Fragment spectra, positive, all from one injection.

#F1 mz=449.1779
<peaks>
(67.0546, 0.02) = C5H7+
(81.0700, 0.03) = C6H9+
(83.0857, 0.03) = C6H11+
(93.0700, 0.03) = C7H9+
(95.0856, 0.03) = C7H11+
(97.1012, 0.03) = C7H13+
(105.0698, 0.03) = C8H9+
(107.0855, 0.04) = C8H11+
(109.1013, 0.04) = C8H13+
(121.1010, 0.03) = C9H13+
(125.0961, 0.05) = C8H13O+
(131.0856, 0.04) = C10H11+
(133.0649, 0.05) = C9H9O+
(133.1011, 0.06) = C10H13+
(134.0684, 0.03)
(149.0959, 0.04) = C10H13O+
(189.1122, 0.03) = C9H17O4+
(227.1281, 0.04) = C12H19O4+
(229.0684, 0.07) = C8H14NaO6+
(229.1428, 0.03) = C12H21O4+
(333.0942, 0.14) = C15H18NaO7+
(449.1781, 1.00) = precursor
</peaks>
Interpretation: Likely formula C21H30O9 ([M+Na]+, ion C21H30NaO9+). Another ion of the same compound would help confirm this. It comes off at 3.2 min.

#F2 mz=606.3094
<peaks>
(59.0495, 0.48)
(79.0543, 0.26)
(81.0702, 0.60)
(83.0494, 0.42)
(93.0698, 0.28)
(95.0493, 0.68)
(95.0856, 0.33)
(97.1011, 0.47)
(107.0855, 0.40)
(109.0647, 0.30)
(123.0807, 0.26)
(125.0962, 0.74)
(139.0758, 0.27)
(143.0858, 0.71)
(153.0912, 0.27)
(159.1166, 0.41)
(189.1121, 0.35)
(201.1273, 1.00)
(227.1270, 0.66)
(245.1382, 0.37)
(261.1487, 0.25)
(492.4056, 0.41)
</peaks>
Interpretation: Low-mass fragments fit 159.1166 C12H15+, 143.0858 C11H11+, 123.0807 C8H11O+, 107.0855 C8H11+, 97.1011 C7H13+, 95.0856 C7H11+, 93.0698 C7H9+, 83.0494 C5H7O+, 81.0702 C6H9+, 79.0543 C6H7+, 59.0495 C3H7O+. Formula candidates: C28H48NO13+ (95% of fragment height). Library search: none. It comes off at 3.2 min.

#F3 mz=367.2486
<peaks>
(67.0546, 0.19) = C5H7+
(79.0544, 0.18) = C6H7+
(81.0700, 0.22) = C6H9+
(93.0699, 0.21) = C7H9+
(95.0855, 0.17) = C7H11+
(99.0441, 0.31) = C5H7O2+
(105.0699, 0.18) = C8H9+
(107.0492, 0.24) = C7H7O+
(107.0855, 0.30) = C8H11+
(119.0856, 0.24) = C9H11+
(125.0961, 0.20) = C8H13O+
(133.1011, 0.21) = C10H13+
(137.0961, 0.18) = C9H13O+
(147.1168, 0.19) = C11H15+
(149.0961, 0.32) = C10H13O+
(152.9947, 0.23)
(162.9791, 0.18)
(163.1116, 0.16) = C11H15O+
(180.9896, 0.98)
(275.2001, 1.00) = C18H27O2+
(276.2037, 0.22)
(349.2379, 0.25) = C21H33O4+
</peaks>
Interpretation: A weak lead: MG 18:4;O, C21H34O5, [M+H]+. It comes off at 3.3 min.

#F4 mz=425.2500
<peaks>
(71.0495, 0.05) = C4H7O+
(81.0700, 0.08) = C6H9+
(89.0597, 0.07) = C4H9O2+
(93.0699, 0.06) = C7H9+
(95.0855, 0.10) = C7H11+
(99.0440, 0.06) = C5H7O2+
(107.0855, 0.07) = C8H11+
(109.1012, 0.06) = C8H13+
(111.0804, 0.05) = C7H11O+
(119.0855, 0.05) = C9H11+
(121.1012, 0.05) = C9H13+
(123.0803, 0.05) = C8H11O+
(125.0961, 0.07) = C8H13O+
(127.1118, 0.05) = C8H15O+
(135.1167, 0.05) = C10H15+
(149.0597, 0.08) = C9H9O2+
(159.0441, 0.14) = C10H7O2+
(163.0756, 0.08) = C10H11O2+
(163.1115, 0.09) = C11H15O+
(227.1278, 0.09) = C12H19O4+
(275.1275, 0.10)
(425.2516, 1.00) = precursor
</peaks>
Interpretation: Tentative composition C23H37O7+. This scan alone may not settle the call. It comes off at 3.3 min.

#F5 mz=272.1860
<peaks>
(57.0704, 0.07) = C4H9+
(59.0496, 0.21) = C3H7O+
(69.0702, 0.11) = C5H9+
(81.0701, 0.22) = C6H9+
(83.0857, 0.09) = C6H11+
(93.0700, 0.15) = C7H9+
(95.0855, 0.16) = C7H11+
(97.1012, 0.07) = C7H13+
(107.0854, 0.09) = C8H11+
(109.1012, 0.14) = C8H13+
(119.0855, 0.09) = C9H11+
(121.1013, 0.08) = C9H13+
(133.1012, 0.12) = C10H13+
(135.1168, 0.08) = C10H15+
(139.0754, 0.09) = C8H11O2+
(147.1167, 0.08) = C11H15+
(151.1117, 0.07) = C10H15O+
(195.1380, 1.00) = C12H19O2+
(196.1412, 0.13)
(217.1957, 0.07)
(255.1588, 0.59) = C14H23O4+
(256.1627, 0.10)
</peaks>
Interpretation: The ion is C14H26NO4+. This scan alone may not settle the call. It comes off at 3.3 min.

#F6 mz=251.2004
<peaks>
(67.0546, 0.47) = C5H7+
(71.0495, 0.32) = C4H7O+
(81.0701, 0.80) = C6H9+
(85.0650, 0.25) = C5H9O+
(93.0700, 0.50) = C7H9+
(95.0856, 0.79) = C7H11+
(99.0806, 0.25) = C6H11O+
(105.0337, 0.23) = C7H5O+
(105.0700, 0.27) = C8H9+
(107.0856, 0.37) = C8H11+
(109.1013, 0.66) = C8H13+
(121.1012, 0.37) = C9H13+
(133.1013, 0.27) = C10H13+
(135.1170, 0.23) = C10H15+
(136.0755, 0.32)
(147.1166, 0.32) = C11H15+
(187.0700, 0.32)
(196.0753, 0.41)
(206.1540, 0.63)
(224.1648, 1.00)
(233.1541, 0.34)
(251.2006, 0.89) = precursor
</peaks>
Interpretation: The ion is C16H27O2+. It comes off at 3.3 min.
Possible structures for C16H26O2 [M+H]+ (probability): CC(=O)OC(C)C=CC1C(C)=CCC(C)C1(C)C, p=8%; Sclareolide, CC1(C)CCCC2(C)C1CCC1(C)OC(=O)CC12, p=5%; none of these, p=87%

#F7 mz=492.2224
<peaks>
(89.0598, 0.23) = C4H9O2+
(105.0336, 0.09) = C7H5O+
(133.1011, 0.04) = C10H13+
(149.0235, 0.62) = C8H5O3+
(149.0599, 1.00) = C9H9O2+
(150.0266, 0.04)
(150.0631, 0.09)
(175.1117, 0.10) = C12H15O+
(193.0860, 0.30) = C11H13O3+
(237.0765, 0.07) = C12H13O5+
(249.1103, 0.05)
(341.1017, 0.05)
</peaks>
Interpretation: Likely formula C25H30O9 ([M+NH4]+, ion C25H34NO9+). It comes off at 3.3 min.

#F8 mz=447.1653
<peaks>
(89.0598, 0.18) = C4H9O2+
(105.0335, 0.15) = C7H5O+
(149.0235, 0.40) = C8H5O3+
(149.0598, 1.00) = C9H9O2+
(150.0632, 0.09)
(193.0860, 0.14) = C11H13O3+
</peaks>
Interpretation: Tentative composition C23H27O9+. It comes off at 3.3 min.

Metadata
Sample origin: Homo sapiens
MS platform: Q Exactive
Method: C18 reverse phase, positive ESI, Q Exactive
Extract: ethanol-water (9:1)
Material: arm skin swab
Time: day 2
